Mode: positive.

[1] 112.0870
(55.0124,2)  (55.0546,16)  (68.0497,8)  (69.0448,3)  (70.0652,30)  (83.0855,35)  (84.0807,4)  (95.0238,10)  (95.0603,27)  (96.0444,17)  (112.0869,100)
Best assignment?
C5H10N3+; most likely C5H9N3 as [M+H]+. No structure assigned. RT = 7.5 min.
Peak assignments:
m/z 55.0546 C4H7+ (loss of CH3N3)
m/z 68.0497 C4H6N+ (loss of CH4N2)
m/z 69.0448 C3H5N2+ (loss of C2H5N)
m/z 70.0652 C4H8N+ (loss of CH2N2)
m/z 95.0603 C5H7N2+ (loss of NH3)
m/z 112.0869 C5H10N3+ precursor
Chance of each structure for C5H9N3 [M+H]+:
2,5-dihydropyrrole-1-carboximidamide, N=C(N)N1CC=CC1 23%
5-imino-3,4-dihydro-2H-pyridin-6-amine, N=C1CCCN=C1N 13%
6-methyl-4,5-dihydropyrimidin-2-amine, CC1=NC(N)=NCC1 7%
other 57%

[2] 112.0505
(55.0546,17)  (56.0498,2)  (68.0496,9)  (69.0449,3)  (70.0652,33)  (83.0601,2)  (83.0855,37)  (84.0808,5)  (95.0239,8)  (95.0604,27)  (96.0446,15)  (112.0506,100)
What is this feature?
C4H6N3O+; most likely C4H5N3O as [M+H]+. No structure assigned. RT = 7.6 min

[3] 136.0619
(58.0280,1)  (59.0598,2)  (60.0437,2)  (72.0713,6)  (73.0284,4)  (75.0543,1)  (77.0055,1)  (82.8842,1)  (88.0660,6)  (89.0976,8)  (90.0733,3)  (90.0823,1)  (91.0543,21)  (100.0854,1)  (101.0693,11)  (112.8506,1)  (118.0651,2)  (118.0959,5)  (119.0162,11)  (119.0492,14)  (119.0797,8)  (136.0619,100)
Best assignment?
The ion is C5H6N5+. This scan alone may not settle the call. RT = 7.6 min

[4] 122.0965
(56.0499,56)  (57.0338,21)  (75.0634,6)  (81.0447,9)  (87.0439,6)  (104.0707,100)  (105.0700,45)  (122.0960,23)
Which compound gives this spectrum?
The ion is C8H12N+. RT = 7.7 min

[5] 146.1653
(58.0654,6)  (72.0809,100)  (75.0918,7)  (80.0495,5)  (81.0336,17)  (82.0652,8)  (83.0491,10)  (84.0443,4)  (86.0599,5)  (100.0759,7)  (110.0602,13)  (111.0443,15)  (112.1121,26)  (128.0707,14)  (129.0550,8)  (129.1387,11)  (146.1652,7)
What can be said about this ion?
Likely spermidine, NCCCCNCCCN or a close isomer (C7H19N3, [M+H]+). Class: Organonitrogen compounds. RT = 7.7 min.
Peak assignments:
m/z 58.0654 C3H8N+ (loss of C4H12N2)
m/z 72.0809 C4H10N+ (loss of C3H10N2)
m/z 75.0918 C3H11N2+ (loss of C4H9N)
m/z 129.1387 C7H17N2+ (loss of NH3)
m/z 146.1652 C7H20N3+ precursor
Chance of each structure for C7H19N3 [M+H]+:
spermidine, NCCCCNCCCN 44%
other 56%

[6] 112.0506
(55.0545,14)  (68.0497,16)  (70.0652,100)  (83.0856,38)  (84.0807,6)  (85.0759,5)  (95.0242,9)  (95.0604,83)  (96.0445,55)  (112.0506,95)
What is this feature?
C4H6N3O+; most likely C4H5N3O as [M+H]+. No structure assigned. RT = 7.9 min

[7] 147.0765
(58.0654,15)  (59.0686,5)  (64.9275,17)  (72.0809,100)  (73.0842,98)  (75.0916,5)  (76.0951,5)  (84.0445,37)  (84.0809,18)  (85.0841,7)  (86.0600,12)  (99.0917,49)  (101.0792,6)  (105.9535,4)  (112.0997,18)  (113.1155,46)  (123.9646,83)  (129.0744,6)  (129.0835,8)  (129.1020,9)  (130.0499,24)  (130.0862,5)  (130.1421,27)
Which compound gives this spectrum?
Likely Glutamine, NC(=O)CCC(N)C(=O)O (C5H10N2O3, [M+H]+). RT = 7.9 min

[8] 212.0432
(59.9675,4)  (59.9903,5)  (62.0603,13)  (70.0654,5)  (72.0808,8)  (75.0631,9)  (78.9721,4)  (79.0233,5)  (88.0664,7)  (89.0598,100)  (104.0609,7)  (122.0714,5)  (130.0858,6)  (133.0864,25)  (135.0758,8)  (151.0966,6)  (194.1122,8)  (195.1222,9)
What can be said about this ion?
Small ions: 133.0864 C6H13O3+, 62.0603 C2H8NO+. RT = 7.9 min

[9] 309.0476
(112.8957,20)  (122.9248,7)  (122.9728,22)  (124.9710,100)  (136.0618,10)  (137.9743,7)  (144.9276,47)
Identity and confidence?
Likely inorganic or metal-containing ion. RT = 8.0 min

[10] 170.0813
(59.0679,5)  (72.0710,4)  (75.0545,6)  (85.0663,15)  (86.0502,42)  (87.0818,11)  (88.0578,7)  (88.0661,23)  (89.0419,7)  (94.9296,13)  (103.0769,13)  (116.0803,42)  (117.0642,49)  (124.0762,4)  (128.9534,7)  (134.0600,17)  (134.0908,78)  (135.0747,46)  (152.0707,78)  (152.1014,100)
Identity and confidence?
C8H12NO3+; most likely C8H11NO3 as [M+H]+. No structure assigned. Much of the strong signal is not assigned to this ion. RT = 8.0 min

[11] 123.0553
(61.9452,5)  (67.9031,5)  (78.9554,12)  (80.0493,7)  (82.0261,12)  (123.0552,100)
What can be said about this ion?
Ion formula probably C6H7N2O+. RT = 8.1 min

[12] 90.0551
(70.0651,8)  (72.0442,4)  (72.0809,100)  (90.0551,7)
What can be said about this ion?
The ion is C3H8NO2+. Much of the strong signal is not assigned to this ion. RT = 8.1 min

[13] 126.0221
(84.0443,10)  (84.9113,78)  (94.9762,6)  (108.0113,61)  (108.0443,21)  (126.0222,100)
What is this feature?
The ion is C2H8NO3S+. RT = 8.3 min

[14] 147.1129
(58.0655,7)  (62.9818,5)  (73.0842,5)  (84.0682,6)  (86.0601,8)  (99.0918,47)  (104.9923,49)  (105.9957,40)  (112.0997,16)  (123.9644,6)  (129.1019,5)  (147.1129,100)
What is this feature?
Ion formula probably C6H15N2O2+. RT = 8.4 min

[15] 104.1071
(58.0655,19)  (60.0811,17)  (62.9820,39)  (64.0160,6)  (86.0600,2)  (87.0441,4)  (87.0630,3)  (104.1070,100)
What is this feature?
The ion is C5H14NO+. RT = 8.5 min

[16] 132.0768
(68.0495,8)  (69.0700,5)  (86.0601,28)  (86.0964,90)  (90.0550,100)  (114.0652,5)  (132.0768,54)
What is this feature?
Likely Creatine, CN(CC(=O)O)C(=N)N (C4H9N3O2, [M+H]+). RT = 8.6 min

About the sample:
Sample origin: Mus musculus
Instrument: Q Exactive
Material: bone marrow-derived macrophages
Method: Q Exactive; 13C6-glucose labelling
Data set: Hexokinase BMDM Metabolomics fully labeled carbon glucose
Repository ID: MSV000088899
